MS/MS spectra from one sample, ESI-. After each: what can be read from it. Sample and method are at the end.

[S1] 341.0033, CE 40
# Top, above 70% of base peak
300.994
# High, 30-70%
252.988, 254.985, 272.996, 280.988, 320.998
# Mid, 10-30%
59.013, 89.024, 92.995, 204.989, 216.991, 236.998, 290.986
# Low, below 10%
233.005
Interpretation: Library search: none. No confident formula. The spectrum may be mixed. Elutes at 399 s.

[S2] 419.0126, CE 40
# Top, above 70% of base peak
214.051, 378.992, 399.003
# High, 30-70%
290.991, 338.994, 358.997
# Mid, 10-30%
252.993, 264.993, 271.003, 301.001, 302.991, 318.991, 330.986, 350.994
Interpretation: Reads as metal adduct ion. The spectrum may be mixed. Elutes at 399 s.

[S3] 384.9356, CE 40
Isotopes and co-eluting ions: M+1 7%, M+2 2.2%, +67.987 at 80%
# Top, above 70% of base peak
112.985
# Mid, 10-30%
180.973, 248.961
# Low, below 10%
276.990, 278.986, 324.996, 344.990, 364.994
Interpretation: Likely salt cluster ion: C6O6F9Na2-. Elutes at 400 s.

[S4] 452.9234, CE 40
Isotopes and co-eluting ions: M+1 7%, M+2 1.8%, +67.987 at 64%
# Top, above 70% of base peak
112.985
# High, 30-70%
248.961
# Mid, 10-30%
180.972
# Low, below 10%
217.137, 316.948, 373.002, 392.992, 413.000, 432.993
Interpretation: Reads as inorganic or metal-containing ion. Elutes at 400 s.

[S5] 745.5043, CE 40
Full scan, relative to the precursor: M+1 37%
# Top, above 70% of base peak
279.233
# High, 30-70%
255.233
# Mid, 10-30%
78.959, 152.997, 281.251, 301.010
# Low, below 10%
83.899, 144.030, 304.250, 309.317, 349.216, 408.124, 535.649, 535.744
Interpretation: Composition C40H74O10P-; not identified further. A better scan would help confirm this. Elutes at 400 s.

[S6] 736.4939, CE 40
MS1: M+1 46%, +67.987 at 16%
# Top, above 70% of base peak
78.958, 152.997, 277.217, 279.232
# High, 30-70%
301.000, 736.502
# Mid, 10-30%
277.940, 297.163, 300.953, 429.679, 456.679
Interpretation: Ion C41H71NO8P-, likely [M-H]- of C41H72NO8P; structure open. Likely class: Glycerophospholipids. Elutes at 400 s.
Candidates for C41H72NO8P [M-H]-, with the chance of each: CCC=CCC=CCC=CCCCCCCCC(=O)OCC(O)COP(=O)(O)OCCNC(=O)CCCCCCCC=CCC=CCCCCC: 0.29; something else: 0.71
Peak formulas, by exact mass: 78.958 O3P-; 297.163 C23H21-

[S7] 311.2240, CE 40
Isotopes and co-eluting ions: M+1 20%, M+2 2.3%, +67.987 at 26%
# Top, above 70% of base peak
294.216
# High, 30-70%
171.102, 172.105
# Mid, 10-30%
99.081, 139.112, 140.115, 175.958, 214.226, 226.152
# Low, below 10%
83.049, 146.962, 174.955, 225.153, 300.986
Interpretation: Composition C18H31O4-; not identified further. A better scan would help confirm this. Much of the strong signal is not assigned to this ion. Elutes at 400 s.

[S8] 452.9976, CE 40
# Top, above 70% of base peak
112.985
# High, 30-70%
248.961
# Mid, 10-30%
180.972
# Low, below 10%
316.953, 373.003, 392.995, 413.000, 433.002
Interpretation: Reads as inorganic or metal-containing ion. The spectrum may be mixed. Elutes at 400 s.

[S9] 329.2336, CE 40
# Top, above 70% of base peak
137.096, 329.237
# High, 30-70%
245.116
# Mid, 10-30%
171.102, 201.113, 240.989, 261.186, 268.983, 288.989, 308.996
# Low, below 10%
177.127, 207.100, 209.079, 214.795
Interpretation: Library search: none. No confident formula. The spectrum may be mixed. Elutes at 401 s.

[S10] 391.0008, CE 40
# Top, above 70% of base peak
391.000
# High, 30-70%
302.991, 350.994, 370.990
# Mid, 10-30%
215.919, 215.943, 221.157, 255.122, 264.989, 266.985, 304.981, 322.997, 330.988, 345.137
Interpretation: Reads as metal adduct ion. The spectrum may be mixed. Elutes at 401 s.

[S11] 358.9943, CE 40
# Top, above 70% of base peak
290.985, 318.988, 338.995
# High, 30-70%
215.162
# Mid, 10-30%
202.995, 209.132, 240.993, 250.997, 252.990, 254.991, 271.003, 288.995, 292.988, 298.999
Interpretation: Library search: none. No confident formula. The spectrum may be mixed. Elutes at 403 s.

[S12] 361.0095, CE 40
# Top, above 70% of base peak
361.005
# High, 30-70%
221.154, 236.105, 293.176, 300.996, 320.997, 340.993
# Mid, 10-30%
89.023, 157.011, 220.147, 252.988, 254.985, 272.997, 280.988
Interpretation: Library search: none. No confident formula. The spectrum may be mixed. Elutes at 403 s.

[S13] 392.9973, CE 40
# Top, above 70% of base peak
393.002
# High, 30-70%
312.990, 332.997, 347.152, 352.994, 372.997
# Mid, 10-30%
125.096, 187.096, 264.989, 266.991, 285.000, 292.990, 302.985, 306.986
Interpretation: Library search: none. No confident formula. The spectrum may be mixed. Elutes at 403 s.

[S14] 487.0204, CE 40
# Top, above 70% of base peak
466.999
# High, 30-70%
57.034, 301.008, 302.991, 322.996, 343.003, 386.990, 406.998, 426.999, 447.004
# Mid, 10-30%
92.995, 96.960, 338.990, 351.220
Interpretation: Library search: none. No confident formula. The spectrum may be mixed. Elutes at 403 s.

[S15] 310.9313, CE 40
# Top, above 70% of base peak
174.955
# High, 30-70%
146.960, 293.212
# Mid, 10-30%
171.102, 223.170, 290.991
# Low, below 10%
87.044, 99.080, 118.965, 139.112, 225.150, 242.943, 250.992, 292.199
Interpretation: Reads as inorganic or metal-containing ion. A better scan would help confirm this. The spectrum may be mixed. Elutes at 404 s.

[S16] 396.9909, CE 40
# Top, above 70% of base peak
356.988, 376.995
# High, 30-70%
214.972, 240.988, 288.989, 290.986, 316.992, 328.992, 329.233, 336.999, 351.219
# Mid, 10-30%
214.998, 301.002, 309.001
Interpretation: Reads as metal adduct ion. The spectrum may be mixed. Elutes at 404 s.

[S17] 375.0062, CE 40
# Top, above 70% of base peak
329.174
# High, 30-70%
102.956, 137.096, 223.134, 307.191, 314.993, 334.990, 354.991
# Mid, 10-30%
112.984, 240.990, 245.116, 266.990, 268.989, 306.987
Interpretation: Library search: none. No confident formula. The spectrum may be mixed. Elutes at 404 s.

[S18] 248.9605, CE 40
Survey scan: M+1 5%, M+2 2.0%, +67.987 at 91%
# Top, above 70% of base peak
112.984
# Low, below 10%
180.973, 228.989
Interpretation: Likely salt cluster ion: C4O4F6Na-. Elutes at 405 s.

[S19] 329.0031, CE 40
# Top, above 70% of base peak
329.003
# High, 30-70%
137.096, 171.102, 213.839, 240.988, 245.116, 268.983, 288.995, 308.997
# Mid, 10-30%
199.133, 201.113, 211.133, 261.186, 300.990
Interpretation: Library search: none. No confident formula. The spectrum may be mixed. Elutes at 405 s.

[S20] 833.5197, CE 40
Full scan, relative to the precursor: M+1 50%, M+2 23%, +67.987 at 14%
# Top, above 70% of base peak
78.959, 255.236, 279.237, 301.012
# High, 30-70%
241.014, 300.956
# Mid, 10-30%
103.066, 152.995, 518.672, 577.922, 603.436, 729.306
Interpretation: Tentative composition C43H78O13P-. Elutes at 405 s.

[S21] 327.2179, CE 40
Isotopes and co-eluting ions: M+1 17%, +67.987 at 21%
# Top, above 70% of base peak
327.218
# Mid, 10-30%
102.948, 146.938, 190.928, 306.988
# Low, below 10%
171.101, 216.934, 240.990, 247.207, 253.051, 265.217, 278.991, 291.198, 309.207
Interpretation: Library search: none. No confident formula. Elutes at 406 s.

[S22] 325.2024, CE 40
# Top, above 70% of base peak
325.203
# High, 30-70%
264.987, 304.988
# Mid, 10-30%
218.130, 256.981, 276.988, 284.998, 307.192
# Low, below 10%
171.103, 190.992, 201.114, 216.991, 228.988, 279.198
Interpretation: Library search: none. No confident formula. The spectrum may be mixed. Elutes at 406 s.

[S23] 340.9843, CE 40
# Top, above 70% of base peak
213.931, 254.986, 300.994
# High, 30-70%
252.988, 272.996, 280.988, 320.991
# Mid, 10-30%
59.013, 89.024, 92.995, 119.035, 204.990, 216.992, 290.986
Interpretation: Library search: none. No confident formula. The spectrum may be mixed. Elutes at 406 s.

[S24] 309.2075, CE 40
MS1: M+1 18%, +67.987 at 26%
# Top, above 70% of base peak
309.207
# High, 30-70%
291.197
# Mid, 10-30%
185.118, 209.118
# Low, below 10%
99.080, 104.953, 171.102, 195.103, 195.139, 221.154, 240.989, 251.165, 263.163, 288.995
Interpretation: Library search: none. No confident formula. Neutral losses: C2H6O to 263.163. Elutes at 406 s.

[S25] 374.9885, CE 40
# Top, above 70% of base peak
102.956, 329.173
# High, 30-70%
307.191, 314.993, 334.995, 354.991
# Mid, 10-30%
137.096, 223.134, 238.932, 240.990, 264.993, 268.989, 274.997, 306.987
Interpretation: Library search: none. No confident formula. The spectrum may be mixed. Elutes at 406 s.

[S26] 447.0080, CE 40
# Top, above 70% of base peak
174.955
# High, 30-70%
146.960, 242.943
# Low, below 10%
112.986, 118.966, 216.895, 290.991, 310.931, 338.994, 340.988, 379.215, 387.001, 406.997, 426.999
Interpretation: Reads as inorganic or metal-containing ion. The spectrum may be mixed. Elutes at 407 s.

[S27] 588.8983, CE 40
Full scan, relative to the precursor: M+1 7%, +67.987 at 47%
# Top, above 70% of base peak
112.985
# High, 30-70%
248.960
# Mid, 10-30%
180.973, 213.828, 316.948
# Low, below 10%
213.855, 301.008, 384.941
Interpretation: Reads as inorganic or metal-containing ion. Elutes at 408 s.

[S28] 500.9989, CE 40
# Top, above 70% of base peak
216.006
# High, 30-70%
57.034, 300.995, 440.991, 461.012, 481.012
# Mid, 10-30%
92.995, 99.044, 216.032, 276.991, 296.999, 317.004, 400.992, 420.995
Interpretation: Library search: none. No confident formula. The spectrum may be mixed. Elutes at 408 s.

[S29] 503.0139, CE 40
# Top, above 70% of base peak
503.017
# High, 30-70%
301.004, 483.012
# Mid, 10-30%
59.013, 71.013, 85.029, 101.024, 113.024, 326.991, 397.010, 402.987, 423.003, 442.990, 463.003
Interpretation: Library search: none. No confident formula. Neutral losses: C2H4O2 to 442.990. The spectrum may be mixed. Elutes at 408 s.

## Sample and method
Sample origin: Triticum aestivum
Acquired on: Thermo Q Exactive HF-X Orbitrap
Run details: material: grain; strain: Zhoumai 22; extract: 80% methanol; method: negative polarity, C18; sample source: wheat grains; cultivar: ZM22
Dataset: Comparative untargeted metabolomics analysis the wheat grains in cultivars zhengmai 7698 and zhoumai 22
